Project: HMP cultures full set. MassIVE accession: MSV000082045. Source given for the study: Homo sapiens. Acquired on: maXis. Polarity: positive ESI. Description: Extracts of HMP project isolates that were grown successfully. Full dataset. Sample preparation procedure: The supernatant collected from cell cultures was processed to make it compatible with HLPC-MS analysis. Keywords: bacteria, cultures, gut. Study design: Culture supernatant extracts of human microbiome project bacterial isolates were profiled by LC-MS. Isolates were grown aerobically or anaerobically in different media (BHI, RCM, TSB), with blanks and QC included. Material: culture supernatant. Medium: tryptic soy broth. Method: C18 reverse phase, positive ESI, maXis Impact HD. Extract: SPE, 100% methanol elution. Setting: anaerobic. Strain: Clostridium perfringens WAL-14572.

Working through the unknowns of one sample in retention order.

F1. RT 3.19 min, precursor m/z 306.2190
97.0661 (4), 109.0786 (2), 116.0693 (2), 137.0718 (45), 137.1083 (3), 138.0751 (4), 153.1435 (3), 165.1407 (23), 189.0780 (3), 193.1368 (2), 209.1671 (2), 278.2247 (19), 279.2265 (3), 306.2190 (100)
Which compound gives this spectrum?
Neutral losses: CO to 278.2247. By mass alone: 137.1083 C8H13N2+, 137.0718 C7H9N2O+, 97.0661 C6H9O+.

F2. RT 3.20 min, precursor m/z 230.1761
86.0967 (95, C5H12N+), 87.0972 (6), 97.1022 (5, C7H13+), 99.0795 (15), 113.0662 (5), 132.1026 (100, C6H14NO2+), 133.1018 (10, C10H13+), 182.0976 (8), 184.1743 (11), 188.0504 (5), 206.1007 (5), 212.1071 (10), 218.0810 (5), 230.1737 (7, precursor)
Identity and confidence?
C12H24NO3+; most likely C12H23NO3 as [M+H]+. No structure assigned. Class: Carboxylic acids and derivatives. This scan alone may not settle the call.

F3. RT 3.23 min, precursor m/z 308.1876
91.0587 (4), 110.0732 (2), 119.0519 (5), 123.0453 (11, C7H7O2+), 127.1115 (10, C8H15O+), 136.0769 (65, C8H10NO+), 137.0780 (9), 147.0419 (7), 165.0559 (32, C9H9O3+), 182.0822 (100, C9H12NO3+), 183.0867 (10), 262.1780 (4), 278.2239 (5), 306.2216 (20)
Annotation?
[M+H]+ of C17H25NO4; best candidate, uncertain: Tyr-C8:0, CCCCCCCC(=O)NC(Cc1ccc(O)cc1)C(=O)O. Class: Carboxylic acids and derivatives.
Possible structures for C17H25NO4 [M+H]+ (probability): Tyr-C8:0, CCCCCCCC(=O)NC(Cc1ccc(O)cc1)C(=O)O, p=0.63; not listed, p=0.37

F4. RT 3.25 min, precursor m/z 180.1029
103.0522 (14), 116.9446 (6), 120.0822 (100), 121.0787 (3), 122.0645 (5), 133.0742 (7), 133.1026 (4), 138.0922 (7, C8H12NO+), 140.0720 (3), 153.1417 (16), 158.9698 (3), 161.1330 (8), 170.0585 (8)
What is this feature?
C10H14NO2+; most likely C10H13NO2 as [M+H]+. No structure assigned.
Possible structures for C10H13NO2 [M+H]+ (probability): Methyl l-phenylalaninate, COC(=O)C(N)Cc1ccccc1, p=0.13; not listed, p=0.87

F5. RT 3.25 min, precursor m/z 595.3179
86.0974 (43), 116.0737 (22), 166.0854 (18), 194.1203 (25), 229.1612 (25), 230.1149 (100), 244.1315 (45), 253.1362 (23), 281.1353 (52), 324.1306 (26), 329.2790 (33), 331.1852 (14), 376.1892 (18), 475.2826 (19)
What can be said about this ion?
By mass alone: 86.0974 C5H12N+. Often a marker: 86.0974 (leucine or isoleucine immonium); isomers are possible.

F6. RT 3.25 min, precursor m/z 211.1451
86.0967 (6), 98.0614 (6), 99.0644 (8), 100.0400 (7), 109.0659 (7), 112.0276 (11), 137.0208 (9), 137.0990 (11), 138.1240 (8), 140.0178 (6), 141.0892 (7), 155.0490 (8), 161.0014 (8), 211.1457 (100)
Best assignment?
Tentative composition C11H19N2O2+.

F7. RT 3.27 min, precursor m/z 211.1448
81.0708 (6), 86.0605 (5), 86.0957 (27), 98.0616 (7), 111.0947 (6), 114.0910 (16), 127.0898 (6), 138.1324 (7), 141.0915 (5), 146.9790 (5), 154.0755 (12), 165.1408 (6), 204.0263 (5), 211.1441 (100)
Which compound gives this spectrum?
Ion formula C11H19N2O2+; adduct and structure open.

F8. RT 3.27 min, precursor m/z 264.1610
99.0836 (12), 120.0820 (61), 121.0853 (9), 131.0462 (6), 133.0653 (5, C9H9O+), 137.1377 (5), 149.0576 (5), 159.9988 (4), 166.0876 (100, C9H12NO2+), 167.0875 (8), 210.1346 (8), 218.1393 (4), 232.0931 (6), 262.1152 (5)
Best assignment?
C15H22NO3+; most likely C15H21NO3 as [M+H]+. No structure assigned. Class: Carboxylic acids and derivatives. This scan alone may not settle the call.
Possible structures for C15H21NO3 [M+H]+ (probability): Phe-C6:0, CCCCCC(=O)NC(Cc1ccccc1)C(=O)O, p=0.25; 2-(4-methylpentanoylamino)-3-phenylpropanoic acid, CC(C)CCC(=O)NC(Cc1ccccc1)C(=O)O, p=0.06; not listed, p=0.69
